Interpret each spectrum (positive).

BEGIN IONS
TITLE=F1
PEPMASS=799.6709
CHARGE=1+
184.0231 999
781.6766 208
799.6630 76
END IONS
Ion formula probably C46H92N2O6P+. This scan alone may not settle the call. tR 1350 s.

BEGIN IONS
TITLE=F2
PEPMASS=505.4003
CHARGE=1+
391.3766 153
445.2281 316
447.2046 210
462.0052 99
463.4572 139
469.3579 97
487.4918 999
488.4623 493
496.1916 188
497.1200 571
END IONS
Ion formula probably C30H53N2O4+. This scan alone may not settle the call. Much of the strong signal is not assigned to this ion. tR 1352 s.

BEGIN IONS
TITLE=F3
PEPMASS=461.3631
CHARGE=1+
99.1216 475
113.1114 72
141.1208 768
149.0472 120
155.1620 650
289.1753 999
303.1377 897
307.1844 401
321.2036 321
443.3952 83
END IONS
Composition C29H49O4+; not identified further. This scan alone may not settle the call. Much of the strong signal is not assigned to this ion. tR 1353 s.

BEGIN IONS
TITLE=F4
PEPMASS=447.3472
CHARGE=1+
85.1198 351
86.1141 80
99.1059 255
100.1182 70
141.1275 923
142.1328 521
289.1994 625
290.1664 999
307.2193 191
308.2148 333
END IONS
Ion formula probably C28H47O4+. Much of the strong signal is not assigned to this ion. tR 1359 s.

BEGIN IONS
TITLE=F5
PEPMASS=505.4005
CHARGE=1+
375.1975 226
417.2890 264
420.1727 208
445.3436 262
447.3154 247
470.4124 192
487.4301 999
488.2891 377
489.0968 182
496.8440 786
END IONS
Ion formula probably C30H53N2O4+. This scan alone may not settle the call. tR 1362 s.

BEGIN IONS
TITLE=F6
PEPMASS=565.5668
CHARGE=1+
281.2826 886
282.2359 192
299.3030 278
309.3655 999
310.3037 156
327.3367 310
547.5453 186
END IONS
Composition C36H73N2O2+; not identified further. This scan alone may not settle the call. tR 1365 s.

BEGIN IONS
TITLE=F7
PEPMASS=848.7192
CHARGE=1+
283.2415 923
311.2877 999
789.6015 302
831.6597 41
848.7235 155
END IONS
Composition C48H98NO10+; not identified further. This scan alone may not settle the call. Much of the strong signal is not assigned to this ion. tR 1375 s.

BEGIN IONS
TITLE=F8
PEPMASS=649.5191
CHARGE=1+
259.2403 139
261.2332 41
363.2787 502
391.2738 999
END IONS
Ion formula probably C41H70NaO4+. This ion alone may not settle the call. Much of the strong signal is not assigned to this ion. tR 1379 s.

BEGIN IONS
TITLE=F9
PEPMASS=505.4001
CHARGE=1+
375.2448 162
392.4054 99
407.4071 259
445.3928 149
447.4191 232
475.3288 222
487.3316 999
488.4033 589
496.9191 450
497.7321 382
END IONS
Ion formula probably C30H53N2O4+. This scan alone may not settle the call. tR 1382 s.

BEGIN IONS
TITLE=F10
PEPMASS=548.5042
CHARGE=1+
107.0492 999 C7H7O+
149.0600 770 C9H9O2+
163.1122 113 C11H15O+
167.0705 125 C9H11O3+
205.1226 40 C13H17O2+
219.1749 50 C15H23O+
END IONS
Likely Irganox 1076, CCCCCCCCCCCCCCCCCCOC(=O)CCc1cc(C(C)(C)C)c(O)c(C(C)(C)C)c1 or a close isomer (C35H62O3, [M+NH4]+). (p = 0.82). tR 1394 s.
Possible structures for C35H62O3 [M+NH4]+ (probability): Irganox 1076, CCCCCCCCCCCCCCCCCCOC(=O)CCc1cc(C(C)(C)C)c(O)c(C(C)(C)C)c1 0.82; none of these 0.18

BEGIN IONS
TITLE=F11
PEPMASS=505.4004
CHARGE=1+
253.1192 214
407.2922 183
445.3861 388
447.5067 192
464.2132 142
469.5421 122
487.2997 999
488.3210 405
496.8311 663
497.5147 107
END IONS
Ion formula probably C30H53N2O4+. This scan alone may not settle the call. tR 1399 s.

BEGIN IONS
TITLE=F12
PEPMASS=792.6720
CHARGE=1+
264.2821 420
600.6420 34
612.6084 999 C42H78NO+
614.6312 118
630.6487 339
END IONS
Likely the lipid HexCer 42:2;O2 (C48H91NO8, [M+H-H2O]+). This scan alone may not settle the call. (p = 0.76). tR 1402 s.

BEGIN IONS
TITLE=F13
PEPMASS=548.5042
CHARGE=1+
106.8697 79
107.0492 999 C7H7O+
149.0605 527 C9H9O2+
163.1127 106 C11H15O+
202.7579 99
219.9515 78
237.9840 98
255.0705 77
264.2688 118 C18H34N+
426.2860 79
END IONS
Likely Irganox 1076, CCCCCCCCCCCCCCCCCCOC(=O)CCc1cc(C(C)(C)C)c(O)c(C(C)(C)C)c1 or a close isomer (C35H62O3, [M+NH4]+). (p = 0.72). tR 1404 s.
Possible structures for C35H62O3 [M+NH4]+ (probability): Irganox 1076, CCCCCCCCCCCCCCCCCCOC(=O)CCc1cc(C(C)(C)C)c(O)c(C(C)(C)C)c1 0.38; none of these 0.62

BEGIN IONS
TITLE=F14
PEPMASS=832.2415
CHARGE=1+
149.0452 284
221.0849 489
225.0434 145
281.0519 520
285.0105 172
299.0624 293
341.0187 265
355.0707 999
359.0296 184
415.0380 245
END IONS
By mass alone: 149.0452 C5H9O5+. tR 1408 s.

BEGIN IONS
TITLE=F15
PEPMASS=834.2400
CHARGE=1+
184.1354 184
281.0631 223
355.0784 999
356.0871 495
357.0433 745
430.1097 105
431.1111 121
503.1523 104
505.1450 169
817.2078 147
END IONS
Reads as siloxane background ion. This scan alone may not settle the call. (p = 0.93). tR 1410 s.

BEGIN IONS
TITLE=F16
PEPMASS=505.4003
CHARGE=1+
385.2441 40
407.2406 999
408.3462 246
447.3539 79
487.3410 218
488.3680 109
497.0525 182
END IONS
Ion formula probably C30H53N2O4+. This scan alone may not settle the call. Much of the strong signal is not assigned to this ion. tR 1411 s.

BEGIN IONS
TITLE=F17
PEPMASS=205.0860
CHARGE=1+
152.9385 47
159.0808 114 C11H11O+ (loss of CH2O2)
163.1122 76
177.0908 99 C11H13O2+ (loss of CO)
205.0865 999 C12H13O3+ (precursor)
END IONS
Likely formula C12H12O3 ([M+H]+, ion C12H13O3+). (p = 0.85). tR 1415 s.
Possible structures (probability): 5-(4-methoxyphenyl)-5-oxopentanoic acid, COc1ccc(C(=O)CCCC(=O)O)cc1 as [M+H-H2O]+ 0.08; 4-ethyl-4-methylisochromene-1,3-dione, CCC1(C)C(=O)OC(=O)c2ccccc21 as [M+H]+ 0.04; none of these 0.88

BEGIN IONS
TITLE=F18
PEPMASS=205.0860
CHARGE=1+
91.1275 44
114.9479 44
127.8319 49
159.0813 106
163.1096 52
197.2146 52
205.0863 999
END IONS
Composition C12H13O3+; not identified further. tR 1425 s.

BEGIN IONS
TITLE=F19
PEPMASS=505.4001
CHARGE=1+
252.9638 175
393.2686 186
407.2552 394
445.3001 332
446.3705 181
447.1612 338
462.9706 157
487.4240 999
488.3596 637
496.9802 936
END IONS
Ion formula probably C30H53N2O4+. This scan alone may not settle the call. tR 1429 s.

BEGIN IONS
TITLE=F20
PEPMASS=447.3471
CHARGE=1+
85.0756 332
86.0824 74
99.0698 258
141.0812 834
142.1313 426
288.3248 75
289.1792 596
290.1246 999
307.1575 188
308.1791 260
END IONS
Likely formula C28H46O4 ([M+H]+, ion C28H47O4+). Much of the strong signal is not assigned to this ion. tR 1432 s.

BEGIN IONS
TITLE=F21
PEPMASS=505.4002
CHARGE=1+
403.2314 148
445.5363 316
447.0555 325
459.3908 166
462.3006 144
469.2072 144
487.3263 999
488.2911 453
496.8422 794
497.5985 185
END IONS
Ion formula probably C30H53N2O4+. This scan alone may not settle the call. tR 1437 s.

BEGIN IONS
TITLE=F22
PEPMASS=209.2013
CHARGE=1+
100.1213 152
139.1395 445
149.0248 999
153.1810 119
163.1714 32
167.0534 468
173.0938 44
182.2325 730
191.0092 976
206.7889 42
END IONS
Composition C13H25N2+; not identified further. This scan alone may not settle the call. Much of the strong signal is not assigned to this ion. tR 1438 s.

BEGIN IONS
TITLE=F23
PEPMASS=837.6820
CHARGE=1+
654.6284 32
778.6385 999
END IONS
Composition C47H95N2NaO6P+; not identified further. This ion alone may not settle the call. tR 1447 s.

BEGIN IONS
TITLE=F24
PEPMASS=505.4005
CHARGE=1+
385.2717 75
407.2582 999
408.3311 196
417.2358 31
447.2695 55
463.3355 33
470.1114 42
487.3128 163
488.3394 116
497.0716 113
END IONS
Ion formula probably C30H53N2O4+. This scan alone may not settle the call. Much of the strong signal is not assigned to this ion. tR 1449 s.

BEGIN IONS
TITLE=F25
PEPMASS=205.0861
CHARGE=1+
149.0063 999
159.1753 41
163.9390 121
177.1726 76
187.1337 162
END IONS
Ion formula probably C12H13O3+. Much of the strong signal is not assigned to this ion. tR 1450 s.

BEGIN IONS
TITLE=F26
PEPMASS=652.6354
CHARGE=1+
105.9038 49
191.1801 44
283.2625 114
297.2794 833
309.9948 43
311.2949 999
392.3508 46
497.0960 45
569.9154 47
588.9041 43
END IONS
Formula candidates: C40H82N3O3+ (score 0.15, explains 58%). tR 1462 s.

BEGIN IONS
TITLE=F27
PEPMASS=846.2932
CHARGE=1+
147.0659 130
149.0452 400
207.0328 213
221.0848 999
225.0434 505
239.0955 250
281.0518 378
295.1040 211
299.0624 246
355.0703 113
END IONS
By mass alone: 149.0452 C5H9O5+, 147.0659 C6H11O4+. tR 1467 s.

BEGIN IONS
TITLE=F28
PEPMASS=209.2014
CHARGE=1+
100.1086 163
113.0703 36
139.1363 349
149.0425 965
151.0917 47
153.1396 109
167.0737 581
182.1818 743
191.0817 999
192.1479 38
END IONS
Composition C13H25N2+; not identified further. This scan alone may not settle the call. Much of the strong signal is not assigned to this ion. tR 1469 s.

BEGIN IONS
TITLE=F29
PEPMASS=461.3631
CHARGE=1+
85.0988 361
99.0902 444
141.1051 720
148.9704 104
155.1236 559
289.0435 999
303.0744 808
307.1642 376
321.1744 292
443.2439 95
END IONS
Composition C29H49O4+; not identified further. This scan alone may not settle the call. Much of the strong signal is not assigned to this ion. tR 1473 s.

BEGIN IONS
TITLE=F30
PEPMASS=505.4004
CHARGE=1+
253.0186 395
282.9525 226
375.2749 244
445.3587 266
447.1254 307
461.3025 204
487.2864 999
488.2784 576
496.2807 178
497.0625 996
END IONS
Ion formula probably C30H53N2O4+. This scan alone may not settle the call. tR 1477 s.

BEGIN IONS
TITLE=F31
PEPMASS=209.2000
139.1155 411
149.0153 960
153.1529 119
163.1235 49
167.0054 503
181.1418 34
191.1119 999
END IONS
Reads as siloxane background ion. This scan alone may not settle the call. (p = 0.93). tR 1478 s.

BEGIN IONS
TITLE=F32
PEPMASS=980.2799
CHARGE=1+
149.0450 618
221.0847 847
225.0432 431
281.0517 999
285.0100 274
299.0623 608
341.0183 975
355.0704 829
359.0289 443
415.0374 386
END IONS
By mass alone: 149.0450 C5H9O5+. tR 1478 s.

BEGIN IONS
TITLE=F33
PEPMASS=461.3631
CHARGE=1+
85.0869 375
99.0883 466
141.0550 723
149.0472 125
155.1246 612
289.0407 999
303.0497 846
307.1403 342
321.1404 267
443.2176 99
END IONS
Composition C29H49O4+; not identified further. This scan alone may not settle the call. Much of the strong signal is not assigned to this ion. tR 1482 s.

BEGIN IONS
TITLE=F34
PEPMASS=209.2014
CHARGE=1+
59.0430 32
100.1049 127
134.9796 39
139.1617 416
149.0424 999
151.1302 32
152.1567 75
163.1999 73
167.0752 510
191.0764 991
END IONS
Reads as siloxane background ion. This scan alone may not settle the call. (p = 0.93). tR 1488 s.

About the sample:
Mass spectrometer: LTQ Velos ETD
This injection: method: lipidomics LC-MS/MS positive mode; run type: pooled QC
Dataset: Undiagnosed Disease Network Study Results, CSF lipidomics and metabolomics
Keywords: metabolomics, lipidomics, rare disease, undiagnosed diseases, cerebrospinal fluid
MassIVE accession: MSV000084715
